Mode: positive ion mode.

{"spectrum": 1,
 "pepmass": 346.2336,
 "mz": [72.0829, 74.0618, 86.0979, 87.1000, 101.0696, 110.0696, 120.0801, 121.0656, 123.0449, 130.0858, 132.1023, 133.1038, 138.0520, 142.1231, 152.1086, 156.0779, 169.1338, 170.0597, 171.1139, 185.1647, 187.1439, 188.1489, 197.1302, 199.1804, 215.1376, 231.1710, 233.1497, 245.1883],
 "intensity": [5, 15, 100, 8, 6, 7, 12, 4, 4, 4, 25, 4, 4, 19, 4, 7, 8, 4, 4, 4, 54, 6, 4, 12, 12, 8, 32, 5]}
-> The ion is C16H32N3O5+. Class: Polypeptides. Estimated probability 1.00. It comes off at 3.5 min.
Peak assignments: 121.0656 C8H9O+; 130.0858 C6H12NO2+; 132.1023 C6H14NO2+; 142.1231 C8H16NO+; 169.1338 C9H17N2O+; 170.0597 C11H8NO+; 187.1439 C9H19N2O2+; 199.1804 C11H23N2O+; 231.1710 C11H23N2O3+; 233.1497 C10H21N2O4+

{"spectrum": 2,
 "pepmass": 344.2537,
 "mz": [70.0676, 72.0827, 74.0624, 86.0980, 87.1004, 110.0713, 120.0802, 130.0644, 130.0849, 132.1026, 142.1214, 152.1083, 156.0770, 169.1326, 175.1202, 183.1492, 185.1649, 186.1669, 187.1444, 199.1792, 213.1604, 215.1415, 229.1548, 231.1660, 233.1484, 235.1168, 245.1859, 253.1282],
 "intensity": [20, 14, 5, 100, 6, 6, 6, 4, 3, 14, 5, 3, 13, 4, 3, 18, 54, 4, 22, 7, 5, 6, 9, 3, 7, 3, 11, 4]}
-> Likely formula C17H33N3O4 ([M+H]+, ion C17H34N3O4+). Much of the strong signal is not assigned to this ion. It comes off at 3.6 min.

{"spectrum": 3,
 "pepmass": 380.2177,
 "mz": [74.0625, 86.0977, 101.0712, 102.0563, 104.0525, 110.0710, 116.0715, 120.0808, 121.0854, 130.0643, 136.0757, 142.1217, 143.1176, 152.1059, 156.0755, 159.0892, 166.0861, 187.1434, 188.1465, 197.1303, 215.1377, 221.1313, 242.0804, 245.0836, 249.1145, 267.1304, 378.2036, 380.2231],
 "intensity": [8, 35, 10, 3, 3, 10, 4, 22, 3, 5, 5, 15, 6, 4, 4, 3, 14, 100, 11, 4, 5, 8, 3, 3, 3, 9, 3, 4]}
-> [M+H]+ of C19H29N3O5; a weak lead is Thr-Ile-Phe, CCC(C)C(NC(=O)C(N)C(C)O)C(=O)NC(Cc1ccccc1)C(=O)O or something close to it. Class: Polypeptides. This scan alone may not settle the call. Estimated probability 0.52. It comes off at 3.6 min.
Candidates for C19H29N3O5 [M+H]+, with the chance of each: 0.07 Thr-Ile-Phe, CCC(C)C(NC(=O)C(N)C(C)O)C(=O)NC(Cc1ccccc1)C(=O)O; 0.04 Ile-Thr-Phe, CCC(C)C(N)C(=O)NC(C(=O)NC(Cc1ccccc1)C(=O)O)C(C)O; 0.04 Leu-Thr-Phe, CC(C)CC(N)C(=O)NC(C(=O)NC(Cc1ccccc1)C(=O)O)C(C)O; 0.03 Thr-Leu-Phe, CC(C)CC(NC(=O)C(N)C(C)O)C(=O)NC(Cc1ccccc1)C(=O)O; 0.82 not listed
Peak assignments: 101.0712 C4H9N2O+; 110.0710 C5H8N3+; 130.0643 C9H8N+; 136.0757 C8H10NO+; 142.1217 C8H16NO+; 143.1176 C7H15N2O+; 166.0861 C9H12NO2+; 187.1434 C9H19N2O2+

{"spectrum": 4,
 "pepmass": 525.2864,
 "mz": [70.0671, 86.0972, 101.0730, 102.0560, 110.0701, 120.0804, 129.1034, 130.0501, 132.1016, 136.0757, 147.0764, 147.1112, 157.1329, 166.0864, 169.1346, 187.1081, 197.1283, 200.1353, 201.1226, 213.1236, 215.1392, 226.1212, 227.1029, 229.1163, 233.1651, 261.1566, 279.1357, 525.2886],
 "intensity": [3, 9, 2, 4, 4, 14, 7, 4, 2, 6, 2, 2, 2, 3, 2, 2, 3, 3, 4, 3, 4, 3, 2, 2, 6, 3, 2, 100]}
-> Small ions: 166.0864 C9H12NO2+, 147.0764 C5H11N2O3+, 136.0757 C8H10NO+, 132.1016 C6H14NO2+, 130.0501 C5H8NO3+. It comes off at 3.6 min.

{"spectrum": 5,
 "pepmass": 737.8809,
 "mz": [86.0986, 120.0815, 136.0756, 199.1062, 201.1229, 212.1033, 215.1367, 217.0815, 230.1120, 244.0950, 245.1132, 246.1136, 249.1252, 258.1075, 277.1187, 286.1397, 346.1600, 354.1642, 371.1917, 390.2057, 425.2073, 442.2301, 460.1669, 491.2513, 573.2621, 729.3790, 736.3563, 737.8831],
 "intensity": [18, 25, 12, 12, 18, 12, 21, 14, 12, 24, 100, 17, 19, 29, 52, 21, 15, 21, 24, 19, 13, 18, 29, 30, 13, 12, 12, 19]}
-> Small ions: 136.0756 C8H10NO+. It comes off at 3.6 min.

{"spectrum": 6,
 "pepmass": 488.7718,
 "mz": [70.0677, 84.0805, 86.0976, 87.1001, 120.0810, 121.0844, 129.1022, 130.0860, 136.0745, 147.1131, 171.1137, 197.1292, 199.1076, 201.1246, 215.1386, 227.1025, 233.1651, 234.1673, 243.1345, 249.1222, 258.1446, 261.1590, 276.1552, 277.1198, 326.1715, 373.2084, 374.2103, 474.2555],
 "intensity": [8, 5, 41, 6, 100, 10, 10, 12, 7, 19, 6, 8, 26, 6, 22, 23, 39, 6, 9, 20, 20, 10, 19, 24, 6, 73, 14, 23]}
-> Small ions: 147.1131 C6H15N2O2+, 130.0860 C6H12NO2+, 129.1022 C6H13N2O+, 84.0805 C5H10N+. It comes off at 3.7 min.

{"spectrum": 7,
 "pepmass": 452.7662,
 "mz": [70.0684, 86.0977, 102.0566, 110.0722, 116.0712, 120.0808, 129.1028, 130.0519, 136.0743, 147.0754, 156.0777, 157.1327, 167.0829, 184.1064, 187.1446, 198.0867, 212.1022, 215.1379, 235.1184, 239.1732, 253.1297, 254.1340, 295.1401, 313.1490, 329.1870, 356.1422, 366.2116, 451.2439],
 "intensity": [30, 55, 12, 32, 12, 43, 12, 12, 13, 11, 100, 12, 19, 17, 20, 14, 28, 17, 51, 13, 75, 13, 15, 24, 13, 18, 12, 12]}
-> Small ions: 129.1028 C6H13N2O+, 116.0712 C5H10NO2+. It comes off at 3.7 min.

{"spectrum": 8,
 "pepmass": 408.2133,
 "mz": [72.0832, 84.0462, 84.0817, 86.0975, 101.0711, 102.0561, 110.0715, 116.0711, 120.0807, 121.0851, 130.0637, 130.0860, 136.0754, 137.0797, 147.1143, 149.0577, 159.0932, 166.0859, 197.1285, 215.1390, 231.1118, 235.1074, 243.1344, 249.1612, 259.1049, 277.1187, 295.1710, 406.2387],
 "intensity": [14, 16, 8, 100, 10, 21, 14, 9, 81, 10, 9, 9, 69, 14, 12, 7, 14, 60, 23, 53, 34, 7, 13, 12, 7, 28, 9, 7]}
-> The ion is C20H30N3O6+. Class: Polypeptides. Estimated probability 0.99. It comes off at 3.7 min.
Peak assignments: 84.0817 C5H10N+; 101.0711 C4H9N2O+; 110.0715 C5H8N3+; 116.0711 C5H10NO2+; 130.0860 C6H12NO2+; 136.0754 C8H10NO+; 166.0859 C9H12NO2+; 197.1285 C10H17N2O2+; 215.1390 C10H19N2O3+; 231.1118 C13H15N2O2+; 235.1074 C12H15N2O3+; 243.1344 C11H19N2O4+; 277.1187 C14H17N2O4+

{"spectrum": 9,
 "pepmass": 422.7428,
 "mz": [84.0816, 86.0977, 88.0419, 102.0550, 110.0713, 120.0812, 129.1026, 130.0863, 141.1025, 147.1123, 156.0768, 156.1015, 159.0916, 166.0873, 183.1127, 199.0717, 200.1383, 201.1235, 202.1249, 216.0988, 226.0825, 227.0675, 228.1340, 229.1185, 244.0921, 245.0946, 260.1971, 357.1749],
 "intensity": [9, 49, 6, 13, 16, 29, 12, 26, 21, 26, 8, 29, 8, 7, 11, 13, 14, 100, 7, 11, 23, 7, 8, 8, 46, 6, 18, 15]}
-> Small ions: 159.0916 C10H11N2+, 156.0768 C6H10N3O2+, 147.1123 C6H15N2O2+, 141.1025 C7H13N2O+, 130.0863 C6H12NO2+, 129.1026 C6H13N2O+, 110.0713 C5H8N3+, 102.0550 C4H8NO2+. It comes off at 3.7 min.

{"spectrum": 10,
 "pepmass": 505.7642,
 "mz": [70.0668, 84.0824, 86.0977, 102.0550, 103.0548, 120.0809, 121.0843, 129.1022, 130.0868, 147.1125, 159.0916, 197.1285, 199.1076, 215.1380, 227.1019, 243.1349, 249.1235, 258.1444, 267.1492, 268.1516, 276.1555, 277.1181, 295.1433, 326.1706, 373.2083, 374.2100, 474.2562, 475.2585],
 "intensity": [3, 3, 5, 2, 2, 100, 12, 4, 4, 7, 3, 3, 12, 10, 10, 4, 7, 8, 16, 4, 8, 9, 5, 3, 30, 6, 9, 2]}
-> Small ions: 147.1125 C6H15N2O2+. It comes off at 3.7 min.

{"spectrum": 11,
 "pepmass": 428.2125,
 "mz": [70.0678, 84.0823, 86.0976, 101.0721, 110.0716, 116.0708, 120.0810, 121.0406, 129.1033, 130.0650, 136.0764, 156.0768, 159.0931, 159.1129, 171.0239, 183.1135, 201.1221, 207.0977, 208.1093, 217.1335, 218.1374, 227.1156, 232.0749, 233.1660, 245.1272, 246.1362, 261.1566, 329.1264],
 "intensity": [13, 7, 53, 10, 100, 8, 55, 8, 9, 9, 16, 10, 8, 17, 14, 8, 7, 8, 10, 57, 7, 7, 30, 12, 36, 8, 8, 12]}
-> Small ions: 159.1129 C7H15N2O2+, 156.0768 C6H10N3O2+, 130.0650 C9H8N+, 116.0708 C5H10NO2+, 110.0716 C5H8N3+. It comes off at 3.8 min.

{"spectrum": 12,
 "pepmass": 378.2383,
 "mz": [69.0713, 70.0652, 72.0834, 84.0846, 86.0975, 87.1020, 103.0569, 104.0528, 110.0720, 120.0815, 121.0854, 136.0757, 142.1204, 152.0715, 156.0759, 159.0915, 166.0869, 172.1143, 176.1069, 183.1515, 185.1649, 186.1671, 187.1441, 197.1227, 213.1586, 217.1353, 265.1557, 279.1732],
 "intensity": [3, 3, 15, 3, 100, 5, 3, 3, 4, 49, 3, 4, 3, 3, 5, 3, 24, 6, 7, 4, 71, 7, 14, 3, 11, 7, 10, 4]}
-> The ion is C20H32N3O4+. Class: Polypeptides. Estimated probability 1.00. It comes off at 3.8 min.
Peak assignments: 156.0759 C6H10N3O2+; 166.0869 C9H12NO2+; 176.1069 C11H14NO+; 185.1649 C10H21N2O+; 187.1441 C9H19N2O2+

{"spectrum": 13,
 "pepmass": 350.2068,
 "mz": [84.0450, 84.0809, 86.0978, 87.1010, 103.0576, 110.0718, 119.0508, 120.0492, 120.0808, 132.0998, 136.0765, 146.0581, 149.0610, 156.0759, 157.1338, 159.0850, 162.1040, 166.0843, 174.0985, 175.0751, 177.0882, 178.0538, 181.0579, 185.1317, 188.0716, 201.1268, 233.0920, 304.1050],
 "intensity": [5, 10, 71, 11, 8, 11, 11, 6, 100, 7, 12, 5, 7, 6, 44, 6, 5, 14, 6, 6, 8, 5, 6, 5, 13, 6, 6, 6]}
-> [M+H]+ of C18H27N3O4; a weak lead is Ala-Phe-Ile, CCC(C)C(NC(=O)C(Cc1ccccc1)NC(=O)C(C)N)C(=O)O or something close to it. This scan alone may not settle the call. Estimated probability 0.50. It comes off at 3.8 min.
Peak assignments: 84.0450 C4H6NO+; 84.0809 C5H10N+; 110.0718 C5H8N3+; 136.0765 C8H10NO+; 156.0759 C6H10N3O2+; 157.1338 C8H17N2O+; 175.0751 C11H11O2+; 185.1317 C14H17+; 201.1268 C14H17O+; 233.0920 C12H13N2O3+

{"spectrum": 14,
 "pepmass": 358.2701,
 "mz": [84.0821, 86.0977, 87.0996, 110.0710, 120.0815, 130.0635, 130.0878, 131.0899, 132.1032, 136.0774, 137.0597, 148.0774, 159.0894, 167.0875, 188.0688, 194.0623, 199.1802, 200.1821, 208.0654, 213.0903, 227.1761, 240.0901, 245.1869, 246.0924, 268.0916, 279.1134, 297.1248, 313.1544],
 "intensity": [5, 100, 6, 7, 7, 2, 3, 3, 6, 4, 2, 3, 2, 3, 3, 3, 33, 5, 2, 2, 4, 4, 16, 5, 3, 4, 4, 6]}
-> The ion is C18H36N3O4+. This scan alone may not settle the call. It comes off at 3.9 min.

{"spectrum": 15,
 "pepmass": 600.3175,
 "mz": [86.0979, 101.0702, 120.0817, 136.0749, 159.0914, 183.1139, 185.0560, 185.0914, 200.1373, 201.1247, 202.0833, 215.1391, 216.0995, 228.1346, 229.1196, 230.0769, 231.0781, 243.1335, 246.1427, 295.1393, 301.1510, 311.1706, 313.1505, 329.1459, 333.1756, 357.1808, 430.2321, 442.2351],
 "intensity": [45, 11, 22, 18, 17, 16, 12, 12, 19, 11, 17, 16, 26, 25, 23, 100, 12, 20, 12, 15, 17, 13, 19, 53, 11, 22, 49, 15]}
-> Small ions: 159.0914 C10H11N2+. It comes off at 3.9 min.

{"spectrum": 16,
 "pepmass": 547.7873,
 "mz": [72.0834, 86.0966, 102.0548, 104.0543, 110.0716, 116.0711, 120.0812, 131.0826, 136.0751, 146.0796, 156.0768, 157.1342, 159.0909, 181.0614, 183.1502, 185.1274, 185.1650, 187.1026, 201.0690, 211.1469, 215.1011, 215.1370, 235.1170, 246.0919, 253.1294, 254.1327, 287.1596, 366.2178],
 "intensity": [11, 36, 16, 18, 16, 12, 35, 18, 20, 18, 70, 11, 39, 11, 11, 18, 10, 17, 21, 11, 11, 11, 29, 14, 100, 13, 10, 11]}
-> Small ions: 156.0768 C6H10N3O2+, 116.0711 C5H10NO2+, 110.0716 C5H8N3+, 102.0548 C4H8NO2+, 86.0966 C5H12N+. It comes off at 3.9 min.

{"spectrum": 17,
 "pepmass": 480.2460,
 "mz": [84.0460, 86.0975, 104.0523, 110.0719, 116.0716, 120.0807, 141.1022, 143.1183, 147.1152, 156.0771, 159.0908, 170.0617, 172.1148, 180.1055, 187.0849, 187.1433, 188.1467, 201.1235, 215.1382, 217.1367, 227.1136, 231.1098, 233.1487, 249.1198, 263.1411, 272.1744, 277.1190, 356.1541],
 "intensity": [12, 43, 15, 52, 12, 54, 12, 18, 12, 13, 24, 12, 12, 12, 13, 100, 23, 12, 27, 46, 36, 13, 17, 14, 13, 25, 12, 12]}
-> Small ions: 156.0771 C6H10N3O2+, 143.1183 C7H15N2O+, 141.1022 C7H13N2O+. It comes off at 3.9 min.

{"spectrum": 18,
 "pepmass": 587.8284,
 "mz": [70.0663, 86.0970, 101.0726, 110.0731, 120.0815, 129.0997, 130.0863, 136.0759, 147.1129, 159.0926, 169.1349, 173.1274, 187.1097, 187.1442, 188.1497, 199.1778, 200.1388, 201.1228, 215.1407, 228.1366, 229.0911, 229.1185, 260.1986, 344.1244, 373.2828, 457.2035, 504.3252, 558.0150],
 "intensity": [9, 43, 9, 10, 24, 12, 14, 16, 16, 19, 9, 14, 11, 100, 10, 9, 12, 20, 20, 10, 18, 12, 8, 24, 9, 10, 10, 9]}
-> Small ions: 147.1129 C6H15N2O2+, 136.0759 C8H10NO+, 130.0863 C6H12NO2+, 86.0970 C5H12N+. It comes off at 3.9 min.

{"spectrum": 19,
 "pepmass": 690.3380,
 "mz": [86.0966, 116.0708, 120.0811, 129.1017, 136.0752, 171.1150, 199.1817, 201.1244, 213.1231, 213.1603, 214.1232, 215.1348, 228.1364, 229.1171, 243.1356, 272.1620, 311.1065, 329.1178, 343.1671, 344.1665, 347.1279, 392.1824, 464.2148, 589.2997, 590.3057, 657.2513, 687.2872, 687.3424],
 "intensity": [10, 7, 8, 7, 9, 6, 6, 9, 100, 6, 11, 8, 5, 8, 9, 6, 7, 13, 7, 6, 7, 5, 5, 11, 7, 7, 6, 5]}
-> Tentative composition C38H48N3O9+. Class: Peptidomimetics. Estimated probability 0.59. It comes off at 3.9 min.
Candidates for C38H47N3O9 [M+H]+, with the chance of each: 0.23 O=C(NCCO)C1CCCN1C(=O)C12CC3OC(=O)C1N(Cc1ccc(C=CC4CCC5OC5C4)cc1)OC2C1OC(C2CC2)(C2CC2)OC31; 0.11 O=C(NCCO)C1CCCN1C(=O)C12CC3OC(=O)C1N(Cc1cccc(C=CC4CCC5OC5C4)c1)OC2C1OC(C2CC2)(C2CC2)OC31; 0.66 not listed
Peak assignments: 86.0966 C5H12N+; 116.0708 C5H10NO2+; 129.1017 C6H13N2O+; 136.0752 C8H10NO+; 213.1231 C10H17N2O3+; 213.1603 C11H21N2O2+; 214.1232 C14H16NO+; 311.1065 C22H15O2+; 329.1178 C22H17O3+; 344.1665 C11H26N3O9+; 347.1279 C22H19O4+; 392.1824 C19H26N3O6+; 589.2997 C30H43N3O9+•; 590.3057 C30H44N3O9+

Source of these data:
Source: Mus musculus
Mass spectrometer: maXis
Study design: Mouse samples analysed by C18 reversed-phase LC-MS/MS in 96-well plate format as part of a SEED project.
Preparation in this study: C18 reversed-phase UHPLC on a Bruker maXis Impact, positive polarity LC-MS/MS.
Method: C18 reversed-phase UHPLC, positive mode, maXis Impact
Study: SEED - select analysis files
Keywords: SEED
